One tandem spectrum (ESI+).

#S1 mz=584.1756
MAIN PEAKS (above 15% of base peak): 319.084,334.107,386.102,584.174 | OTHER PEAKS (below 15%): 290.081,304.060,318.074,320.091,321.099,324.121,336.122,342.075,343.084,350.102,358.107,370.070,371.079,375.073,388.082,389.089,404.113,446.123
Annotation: Ion C29H30NO12+, likely [M+H]+ of C29H29NO12; structure open. CE 27.5.
Annotated peaks: 290.081 = C18H12NO3+; 304.060 = C18H10NO4+; 319.084 = C19H13NO4+•; 320.091 = C19H14NO4+; 334.107 = C20H16NO4+; 336.122 = C20H18NO4+; 342.075 = C21H12NO4+; 343.084 = C21H13NO4+•; 350.102 = C20H16NO5+; 358.107 = C22H16NO4+; 386.102 = C23H16NO5+ (C6H14O7 lost); 388.082 = C22H14NO6+ (C7H16O6 lost); 389.089 = C19H17O9+ (C10H13NO3 lost); 404.113 = C23H18NO6+ (C6H12O6 lost); 446.123 = C25H20NO7+ (C4H10O5 lost); 584.174 = C29H30NO12+ (precursor)

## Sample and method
Species named by the depositors: Coptis chinensis
Acquired on: Q Exactive
Title: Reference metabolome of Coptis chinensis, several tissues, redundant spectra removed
